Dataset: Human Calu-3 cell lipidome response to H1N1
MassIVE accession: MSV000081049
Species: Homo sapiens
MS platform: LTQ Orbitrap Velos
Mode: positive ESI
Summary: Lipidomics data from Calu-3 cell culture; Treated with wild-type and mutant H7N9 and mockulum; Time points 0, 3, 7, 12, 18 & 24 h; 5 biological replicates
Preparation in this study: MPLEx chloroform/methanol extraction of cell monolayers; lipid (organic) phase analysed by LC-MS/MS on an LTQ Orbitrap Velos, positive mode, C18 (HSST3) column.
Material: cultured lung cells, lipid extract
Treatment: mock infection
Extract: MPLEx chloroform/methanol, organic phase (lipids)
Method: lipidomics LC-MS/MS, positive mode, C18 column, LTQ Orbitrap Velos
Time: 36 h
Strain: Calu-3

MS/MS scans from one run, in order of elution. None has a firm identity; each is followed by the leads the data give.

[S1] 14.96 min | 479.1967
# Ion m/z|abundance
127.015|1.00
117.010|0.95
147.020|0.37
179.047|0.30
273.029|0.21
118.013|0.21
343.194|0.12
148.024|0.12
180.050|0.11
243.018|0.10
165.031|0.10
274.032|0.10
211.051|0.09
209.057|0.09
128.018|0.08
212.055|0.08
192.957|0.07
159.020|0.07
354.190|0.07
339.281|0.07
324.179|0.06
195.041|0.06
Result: Ion C21H37O8P2+, likely [M+H]+ of C21H36O8P2; structure open. A better scan would help confirm this. Confidence 0.71.
Fragment ions: 127.015 C2H8O4P+; 147.020 C5H8O3P+; 159.020 C6H8O3P+; 165.031 C5H10O4P+; 179.047 C6H12O4P+; 195.041 C6H12O5P+; 209.057 C7H14O5P+; 211.051 C10H12O3P+; 243.018 C6H13O6P2+; 273.029 C7H15O7P2+

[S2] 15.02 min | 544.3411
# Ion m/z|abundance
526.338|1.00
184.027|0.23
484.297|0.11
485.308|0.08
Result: The ion is C28H51NO7P+. A better scan would help confirm this.

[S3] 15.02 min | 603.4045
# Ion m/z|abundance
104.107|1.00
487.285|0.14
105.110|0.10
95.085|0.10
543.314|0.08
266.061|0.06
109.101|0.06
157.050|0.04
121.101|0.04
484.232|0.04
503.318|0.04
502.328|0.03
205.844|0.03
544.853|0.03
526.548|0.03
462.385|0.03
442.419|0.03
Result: Small ions: 109.101 C8H13+, 104.107 C5H14NO+, 95.085 C7H11+. No confident formula. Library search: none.

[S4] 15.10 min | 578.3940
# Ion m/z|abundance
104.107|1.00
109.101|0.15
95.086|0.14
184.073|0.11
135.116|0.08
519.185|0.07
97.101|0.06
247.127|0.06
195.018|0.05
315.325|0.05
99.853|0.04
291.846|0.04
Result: Small ions: 109.101 C8H13+, 104.107 C5H14NO+, 97.101 C7H13+, 95.086 C7H11+. No confident formula. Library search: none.

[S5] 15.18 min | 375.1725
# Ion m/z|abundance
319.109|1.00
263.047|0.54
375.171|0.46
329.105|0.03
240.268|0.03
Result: Mass differences fit C4H8 to 319.109. Ranked ion formulas (unconfirmed): C21H28O4P+ 0.66. Top candidate: [M+H]+ of C21H27O4P. Assuming C21H28O4P+: main product ions: 319.109 C17H20O4P+, 263.047 C13H12O4P+. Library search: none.

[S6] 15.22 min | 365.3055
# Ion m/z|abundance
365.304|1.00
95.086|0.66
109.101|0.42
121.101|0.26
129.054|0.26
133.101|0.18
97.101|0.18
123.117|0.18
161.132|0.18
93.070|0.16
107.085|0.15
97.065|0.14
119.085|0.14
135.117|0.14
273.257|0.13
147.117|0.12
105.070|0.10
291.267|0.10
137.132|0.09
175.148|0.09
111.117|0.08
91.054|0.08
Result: Tentatively the lipid MG 20:2 (C23H42O4, [M+H-H2O]+). Confidence 0.82.
Fragment ions: 91.054 C7H7+; 93.070 C7H9+; 95.086 C7H11+; 97.065 C6H9O+; 97.101 C7H13+; 105.070 C8H9+; 107.085 C8H11+; 109.101 C8H13+; 111.117 C8H15+; 119.085 C9H11+; 121.101 C9H13+; 123.117 C9H15+; 129.054 C6H9O3+; 133.101 C10H13+; 135.117 C10H15+; 137.132 C10H17+; 147.117 C11H15+; 161.132 C12H17+; 175.148 C13H19+; 273.257 C20H33+; 291.267 C20H35O+; 365.304 C23H41O3+ (precursor)

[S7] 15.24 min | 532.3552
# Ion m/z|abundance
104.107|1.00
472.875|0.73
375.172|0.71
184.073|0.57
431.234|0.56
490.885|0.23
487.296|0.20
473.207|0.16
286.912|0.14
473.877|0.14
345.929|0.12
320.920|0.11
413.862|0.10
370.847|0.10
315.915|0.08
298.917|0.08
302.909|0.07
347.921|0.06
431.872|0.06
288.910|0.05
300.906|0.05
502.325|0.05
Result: Mass differences fit C2H7N to 487.296. Small ions: 104.107 C5H14NO+. No confident formula. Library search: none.

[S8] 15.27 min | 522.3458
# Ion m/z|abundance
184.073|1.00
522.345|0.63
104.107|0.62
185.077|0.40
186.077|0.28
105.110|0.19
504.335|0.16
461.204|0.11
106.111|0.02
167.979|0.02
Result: Mass differences fit H2O to 504.335. Small ions: 104.107 C5H14NO+. No confident formula. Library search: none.

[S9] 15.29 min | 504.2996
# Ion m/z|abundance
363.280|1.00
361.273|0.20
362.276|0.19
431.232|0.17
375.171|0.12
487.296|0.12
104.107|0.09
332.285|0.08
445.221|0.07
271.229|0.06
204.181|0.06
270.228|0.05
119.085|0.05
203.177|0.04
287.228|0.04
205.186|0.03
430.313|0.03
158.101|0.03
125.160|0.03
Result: Mass differences fit C2H8NO4P to 363.280. Small ions: 104.107 C5H14NO+. No confident formula. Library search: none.

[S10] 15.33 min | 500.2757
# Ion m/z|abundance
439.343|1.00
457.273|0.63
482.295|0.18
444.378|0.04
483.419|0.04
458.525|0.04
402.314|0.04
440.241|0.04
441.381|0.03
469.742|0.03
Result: The ion is C23H44NNaO7P+. A better scan would help confirm this. Much of the strong signal is not assigned to this ion.

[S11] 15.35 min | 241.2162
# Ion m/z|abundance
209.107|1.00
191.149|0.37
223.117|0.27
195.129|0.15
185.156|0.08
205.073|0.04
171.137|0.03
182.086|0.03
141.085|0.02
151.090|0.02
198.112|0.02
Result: Ion formula probably C15H29O2+. Much of the strong signal is not assigned to this ion.

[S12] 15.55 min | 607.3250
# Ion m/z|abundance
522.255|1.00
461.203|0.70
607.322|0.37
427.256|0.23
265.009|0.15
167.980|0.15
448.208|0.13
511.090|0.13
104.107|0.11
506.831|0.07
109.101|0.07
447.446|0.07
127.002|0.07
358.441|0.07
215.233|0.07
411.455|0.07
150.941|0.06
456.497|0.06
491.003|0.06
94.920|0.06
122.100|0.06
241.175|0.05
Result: Small ions: 109.101 C8H13+, 104.107 C5H14NO+. No confident formula. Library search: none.

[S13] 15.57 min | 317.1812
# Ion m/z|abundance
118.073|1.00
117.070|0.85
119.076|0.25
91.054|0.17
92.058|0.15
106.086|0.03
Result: Small ions: 117.070 C9H9+, 91.054 C7H7+. No confident formula. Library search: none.

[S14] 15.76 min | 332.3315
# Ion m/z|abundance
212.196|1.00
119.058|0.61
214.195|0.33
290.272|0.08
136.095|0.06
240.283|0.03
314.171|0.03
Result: The ion is C23H42N+. A better scan would help confirm this.

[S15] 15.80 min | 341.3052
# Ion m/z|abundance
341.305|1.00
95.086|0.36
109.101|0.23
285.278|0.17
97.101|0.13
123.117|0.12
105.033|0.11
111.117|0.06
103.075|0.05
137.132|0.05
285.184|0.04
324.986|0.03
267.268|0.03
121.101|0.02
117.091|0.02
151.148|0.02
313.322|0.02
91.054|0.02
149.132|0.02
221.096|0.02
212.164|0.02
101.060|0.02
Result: Likely the lipid MG 18:0 (C21H42O4, [M+H-H2O]+). Confidence 0.80.
Fragment ions: 91.054 C7H7+; 95.086 C7H11+; 97.101 C7H13+; 101.060 C5H9O2+; 103.075 C5H11O2+; 109.101 C8H13+; 111.117 C8H15+; 117.091 C6H13O2+; 121.101 C9H13+; 123.117 C9H15+; 137.132 C10H17+; 149.132 C11H17+; 151.148 C11H19+; 267.268 C18H35O+; 285.278 C18H37O2+; 341.305 C21H41O3+ (precursor)

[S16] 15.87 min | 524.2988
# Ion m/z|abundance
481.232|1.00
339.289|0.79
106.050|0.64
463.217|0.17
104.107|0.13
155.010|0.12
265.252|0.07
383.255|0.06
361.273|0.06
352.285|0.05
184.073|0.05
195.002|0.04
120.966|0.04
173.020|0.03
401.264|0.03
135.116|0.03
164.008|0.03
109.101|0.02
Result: The ion is C24H47NO9P+. Class: Glycerophospholipids. Confidence 0.98.
Fragment ions: 104.107 C5H14NO+; 106.050 C3H8NO3+; 155.010 C3H8O5P+; 184.073 C5H15NO4P+; 265.252 C18H33O+; 339.289 C21H39O3+; 352.285 C21H38NO3+; 361.273 C23H37O3+; 383.255 C18H40O6P+

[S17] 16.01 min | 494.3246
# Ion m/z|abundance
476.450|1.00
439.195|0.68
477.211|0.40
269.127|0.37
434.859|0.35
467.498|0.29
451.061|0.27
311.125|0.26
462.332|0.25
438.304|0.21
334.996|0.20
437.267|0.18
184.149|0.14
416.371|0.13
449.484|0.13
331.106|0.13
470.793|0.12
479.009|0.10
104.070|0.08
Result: Ion formula probably C24H49NO7P+.

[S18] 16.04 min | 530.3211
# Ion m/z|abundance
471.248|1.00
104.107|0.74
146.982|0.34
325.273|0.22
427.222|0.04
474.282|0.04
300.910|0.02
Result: Tentatively the lipid LPC 17:1 (C25H50NO7P, [M+Na]+). Confidence 0.64.
Fragment ions: 104.107 C5H14NO+; 146.982 C2H5NaO4P+; 325.273 C20H37O3+; 427.222 C20H37NaO6P+; 471.248 C22H41NaO7P+

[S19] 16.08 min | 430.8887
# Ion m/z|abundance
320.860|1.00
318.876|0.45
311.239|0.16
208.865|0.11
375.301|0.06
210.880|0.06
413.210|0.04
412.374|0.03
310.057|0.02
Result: Likely inorganic or metal-containing ion. Confidence 0.80.

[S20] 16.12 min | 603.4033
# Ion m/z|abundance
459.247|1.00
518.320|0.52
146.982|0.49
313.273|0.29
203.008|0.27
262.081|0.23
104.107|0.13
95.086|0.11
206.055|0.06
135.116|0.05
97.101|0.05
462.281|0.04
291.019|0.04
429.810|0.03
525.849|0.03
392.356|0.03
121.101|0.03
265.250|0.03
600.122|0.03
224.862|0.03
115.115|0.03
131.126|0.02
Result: Small ions: 135.116 C10H15+, 104.107 C5H14NO+, 95.086 C7H11+. No confident formula. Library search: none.

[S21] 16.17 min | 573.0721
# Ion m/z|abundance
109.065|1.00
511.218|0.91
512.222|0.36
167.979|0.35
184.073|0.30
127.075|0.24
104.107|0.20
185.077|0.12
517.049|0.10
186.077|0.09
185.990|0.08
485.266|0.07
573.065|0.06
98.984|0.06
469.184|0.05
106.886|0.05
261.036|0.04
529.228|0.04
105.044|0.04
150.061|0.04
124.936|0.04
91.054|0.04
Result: Small ions: 109.065 C7H9O+, 104.107 C5H14NO+. No confident formula. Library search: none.

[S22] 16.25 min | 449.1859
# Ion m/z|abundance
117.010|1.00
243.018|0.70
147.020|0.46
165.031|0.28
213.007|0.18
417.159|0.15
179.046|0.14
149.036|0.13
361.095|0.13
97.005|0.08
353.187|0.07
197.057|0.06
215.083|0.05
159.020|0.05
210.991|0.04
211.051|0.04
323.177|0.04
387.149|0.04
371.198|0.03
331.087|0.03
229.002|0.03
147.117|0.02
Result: Ion formula probably C20H35O7P2+. Confidence 0.58.
Fragment ions: 97.005 CH6O3P+; 147.020 C5H8O3P+; 149.036 C5H10O3P+; 159.020 C6H8O3P+; 165.031 C5H10O4P+; 179.046 C6H12O4P+; 210.991 C5H9O5P2+; 211.051 C10H12O3P+; 213.007 C5H11O5P2+; 215.083 C10H16O3P+; 243.018 C6H13O6P2+; 323.177 C18H28O3P+; 353.187 C19H30O4P+; 361.095 C15H23O6P2+; 387.149 C18H29O5P2+; 417.159 C19H31O6P2+
